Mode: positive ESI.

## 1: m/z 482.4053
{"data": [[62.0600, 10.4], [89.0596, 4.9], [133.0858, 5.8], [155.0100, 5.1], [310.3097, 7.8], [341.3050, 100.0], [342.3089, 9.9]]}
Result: The ion is C25H56NO7+. This scan alone may not settle the call. Much of the strong signal is not assigned to this ion. The spectrum may be mixed. RT = 247 s Energy setting: 30.

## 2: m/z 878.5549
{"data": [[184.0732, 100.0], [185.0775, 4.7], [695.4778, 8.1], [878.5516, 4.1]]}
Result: Tentative composition C48H81NO11P+. (p = 0.58). RT = 246 s Energy setting: 30.
Assigned peaks: 184.0732 = C5H15NO4P+; 695.4778 = C43H68O5P+; 878.5516 = C48H81NO11P+ precursor

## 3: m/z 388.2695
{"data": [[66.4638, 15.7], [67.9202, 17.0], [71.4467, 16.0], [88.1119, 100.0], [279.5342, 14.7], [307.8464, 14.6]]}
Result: Tentative composition C20H38NO6+. This ion alone may not settle the call. (p = 0.65) The spectrum may be mixed. RT = 247 s Energy setting: 30.
Assigned peaks: 88.1119 = C5H14N+

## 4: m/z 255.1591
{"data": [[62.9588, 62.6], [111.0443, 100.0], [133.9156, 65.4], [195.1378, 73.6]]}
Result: Tentative composition C14H23O4+. This scan alone may not settle the call. (p = 0.86) The spectrum may be mixed. RT = 249 s Energy setting: 30.
Assigned peaks: 111.0443 = C6H7O2+; 195.1378 = C12H19O2+ (C2H4O2 lost)

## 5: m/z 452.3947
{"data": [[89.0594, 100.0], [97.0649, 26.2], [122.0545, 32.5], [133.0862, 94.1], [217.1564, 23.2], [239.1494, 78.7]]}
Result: Likely CCCCCCCCCCCCCCOCCOCCOCCOCCOCCO or a close isomer (C24H50O6, [M+NH4]+). Class: Organooxygen compounds. (p = 0.72) The spectrum may be mixed. RT = 247 s Energy setting: 30.
Ranked candidates for C24H50O6 [M+NH4]+: CCCCCCCCCCCCCCOCCOCCOCCOCCOCCO (72%); none of these (28%)
Assigned peaks: 97.0649 = C6H9O+; 239.1494 = C10H23O6+

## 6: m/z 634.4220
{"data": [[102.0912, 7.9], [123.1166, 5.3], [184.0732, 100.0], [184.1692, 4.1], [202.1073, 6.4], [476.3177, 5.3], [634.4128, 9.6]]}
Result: Low-mass fragments fit 123.1166 C9H15+, 102.0912 C5H12NO+. The spectrum may be mixed. RT = 249 s Energy setting: 30.

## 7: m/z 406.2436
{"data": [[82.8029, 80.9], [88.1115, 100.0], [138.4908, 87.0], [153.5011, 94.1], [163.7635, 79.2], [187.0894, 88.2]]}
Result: Tentative composition C19H36NO8+. This scan alone may not settle the call. Much of the strong signal is not assigned to this ion. RT = 249 s Energy setting: 30.

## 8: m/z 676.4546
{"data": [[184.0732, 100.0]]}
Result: Likely formula C35H66NO9P ([M+H]+, ion C35H67NO9P+). Class: Glycerophospholipids. (p = 0.87). RT = 249 s Energy setting: 30.
Assigned peaks: 184.0732 = C5H15NO4P+

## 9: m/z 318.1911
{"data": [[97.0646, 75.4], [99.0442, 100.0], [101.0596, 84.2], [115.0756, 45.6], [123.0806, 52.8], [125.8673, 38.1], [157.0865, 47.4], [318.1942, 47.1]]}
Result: Tentative composition C15H28NO6+. (p = 0.87). RT = 249 s Energy setting: 30.
Assigned peaks: 97.0646 = C6H9O+; 99.0442 = C5H7O2+; 101.0596 = C5H9O2+; 115.0756 = C6H11O2+; 123.0806 = C8H11O+; 157.0865 = C8H13O3+; 318.1942 = C15H28NO6+ precursor

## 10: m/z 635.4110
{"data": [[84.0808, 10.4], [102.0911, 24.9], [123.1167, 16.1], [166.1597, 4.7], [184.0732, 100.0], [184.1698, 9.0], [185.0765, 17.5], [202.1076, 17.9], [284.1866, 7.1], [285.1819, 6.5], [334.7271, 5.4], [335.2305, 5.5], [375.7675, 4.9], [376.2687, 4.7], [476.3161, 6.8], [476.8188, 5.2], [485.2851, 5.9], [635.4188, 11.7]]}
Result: Low-mass fragments fit 123.1167 C9H15+, 102.0911 C5H12NO+, 84.0808 C5H10N+. The spectrum may be mixed. RT = 248 s Energy setting: 30.

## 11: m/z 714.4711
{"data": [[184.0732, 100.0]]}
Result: Tentative composition C38H69NO9P+. Class: Glycerophospholipids. This scan alone may not settle the call. (p = 0.88). RT = 246 s Energy setting: 30.
Assigned peaks: 184.0732 = C5H15NO4P+

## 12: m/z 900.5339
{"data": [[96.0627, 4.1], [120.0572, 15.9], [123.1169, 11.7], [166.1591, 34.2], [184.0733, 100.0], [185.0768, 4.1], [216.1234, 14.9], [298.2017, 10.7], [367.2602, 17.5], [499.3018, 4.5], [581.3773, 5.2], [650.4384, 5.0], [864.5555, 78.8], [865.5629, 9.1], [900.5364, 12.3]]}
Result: Mass differences fit HCl to 864.5555. Low-mass fragments fit 166.1591 C11H20N+, 123.1169 C9H15+. RT = 248 s Energy setting: 30.

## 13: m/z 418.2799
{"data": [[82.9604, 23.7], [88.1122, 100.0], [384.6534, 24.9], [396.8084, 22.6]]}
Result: The ion is C21H40NO7+. This scan alone may not settle the call. (p = 0.90) The spectrum may be mixed. RT = 247 s Energy setting: 30.
Assigned peaks: 88.1122 = C5H14N+

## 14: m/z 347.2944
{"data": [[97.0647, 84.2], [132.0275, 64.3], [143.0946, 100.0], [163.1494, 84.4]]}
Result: The ion is C23H39O2+. This scan alone may not settle the call. The spectrum may be mixed. RT = 247 s Energy setting: 30.

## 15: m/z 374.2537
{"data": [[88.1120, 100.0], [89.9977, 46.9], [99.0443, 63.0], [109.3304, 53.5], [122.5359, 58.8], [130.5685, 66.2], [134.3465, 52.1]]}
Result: Tentative composition C19H36NO6+. Much of the strong signal is not assigned to this ion. The spectrum may be mixed. RT = 249 s Energy setting: 30.

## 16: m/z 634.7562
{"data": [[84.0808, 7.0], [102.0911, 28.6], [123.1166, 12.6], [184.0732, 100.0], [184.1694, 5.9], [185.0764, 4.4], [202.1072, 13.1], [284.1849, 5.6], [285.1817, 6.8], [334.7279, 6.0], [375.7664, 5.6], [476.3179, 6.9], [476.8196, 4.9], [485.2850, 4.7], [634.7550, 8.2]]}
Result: Low-mass fragments fit 123.1166 C9H15+, 102.0911 C5H12NO+, 84.0808 C5H10N+. The spectrum may be mixed. RT = 246 s Energy setting: 30.

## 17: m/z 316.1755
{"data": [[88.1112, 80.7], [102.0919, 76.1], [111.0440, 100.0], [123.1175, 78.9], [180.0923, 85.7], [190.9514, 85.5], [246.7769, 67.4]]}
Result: Tentative composition C15H26NO6+. This scan alone may not settle the call. (p = 0.87) The spectrum may be mixed. RT = 247 s Energy setting: 30.
Assigned peaks: 88.1112 = C5H14N+; 102.0919 = C5H12NO+; 111.0440 = C6H7O2+; 123.1175 = C9H15+; 180.0923 = C14H12+•

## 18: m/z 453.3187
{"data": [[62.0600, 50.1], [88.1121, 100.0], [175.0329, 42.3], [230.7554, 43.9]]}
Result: Tentative composition C24H46NaO6+. This ion alone may not settle the call. Much of the strong signal is not assigned to this ion. RT = 248 s Energy setting: 30.

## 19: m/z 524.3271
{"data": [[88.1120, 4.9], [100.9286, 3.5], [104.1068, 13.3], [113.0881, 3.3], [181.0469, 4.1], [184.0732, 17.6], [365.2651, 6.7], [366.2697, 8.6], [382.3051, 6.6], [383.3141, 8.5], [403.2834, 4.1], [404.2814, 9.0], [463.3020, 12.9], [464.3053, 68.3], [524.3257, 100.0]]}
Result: The ion is C27H48NaO8+. The selected precursor is its M+1 isotope peak. RT = 246 s Energy setting: 30.

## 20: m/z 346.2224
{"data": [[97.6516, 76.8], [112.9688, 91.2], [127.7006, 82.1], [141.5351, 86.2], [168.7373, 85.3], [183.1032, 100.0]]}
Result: Tentative composition C17H32NO6+. This scan alone may not settle the call. Much of the strong signal is not assigned to this ion. RT = 246 s Energy setting: 30.

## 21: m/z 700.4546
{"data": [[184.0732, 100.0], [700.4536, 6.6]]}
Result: Probably PS 31:2, C37H68NO10P, as [M+H-H2O]+. This scan alone may not settle the call. (p = 0.77). RT = 248 s Energy setting: 30.
Assigned peaks: 184.0732 = C5H15NO4P+; 700.4536 = C37H67NO9P+ precursor

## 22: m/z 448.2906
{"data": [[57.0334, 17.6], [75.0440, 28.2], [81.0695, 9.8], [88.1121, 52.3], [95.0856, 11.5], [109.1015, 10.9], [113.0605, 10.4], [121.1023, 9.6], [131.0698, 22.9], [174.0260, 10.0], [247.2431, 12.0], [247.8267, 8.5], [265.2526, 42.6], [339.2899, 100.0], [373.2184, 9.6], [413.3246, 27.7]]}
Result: Low-mass fragments fit 131.0698 C6H11O3+, 95.0856 C7H11+, 88.1121 C5H14N+, 81.0695 C6H9+, 75.0440 C3H7O2+, 57.0334 C3H5O+. The spectrum may be mixed. RT = 248 s Energy setting: 30.

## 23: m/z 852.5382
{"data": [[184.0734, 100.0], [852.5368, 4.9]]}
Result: Tentative composition C46H79NO11P+. Class: Glycerophospholipids. (p = 0.81). RT = 246 s Energy setting: 30.
Assigned peaks: 184.0734 = C5H15NO4P+; 852.5368 = C46H79NO11P+ precursor

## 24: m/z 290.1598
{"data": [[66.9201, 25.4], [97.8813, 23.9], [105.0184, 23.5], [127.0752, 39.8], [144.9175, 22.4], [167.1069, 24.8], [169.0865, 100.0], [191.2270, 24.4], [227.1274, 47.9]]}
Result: Tentative composition C13H24NO6+. (p = 0.78). RT = 248 s Energy setting: 30.
Ranked candidates for C13H23NO6 [M+H]+: diethyl 2-[(2S)-4-methyl-1-nitropentan-2-yl]propanedioate, CCOC(=O)C(C(=O)OCC)C(CC(C)C)C[N+](=O)[O-] (16%); none of these (84%)
Assigned peaks: 105.0184 = C3H5O4+; 127.0752 = C7H11O2+; 167.1069 = C10H15O2+; 169.0865 = C9H13O3+; 227.1274 = C12H19O4+ (CH5NO2 lost)

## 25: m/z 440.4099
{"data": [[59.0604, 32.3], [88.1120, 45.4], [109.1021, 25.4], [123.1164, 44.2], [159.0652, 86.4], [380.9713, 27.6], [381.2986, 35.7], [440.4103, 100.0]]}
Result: Tentative composition C27H54NO3+. This ion alone may not settle the call. The spectrum may be mixed. RT = 248 s Energy setting: 30.

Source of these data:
Organism or sample type: Caenorhabditis elegans
Instrument: Thermo Orbitrap ID-X Tribrid
Study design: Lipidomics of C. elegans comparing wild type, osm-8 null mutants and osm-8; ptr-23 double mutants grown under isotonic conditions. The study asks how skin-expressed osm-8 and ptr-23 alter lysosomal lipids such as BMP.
Method: positive mode lipidomics, C18
Material: whole worms (day 1 adults)
Genotype: osm-8(dr170) mutant
Medium: NGM plates with OP50, 51 mM NaCl
Time: day 1 adult
Dataset: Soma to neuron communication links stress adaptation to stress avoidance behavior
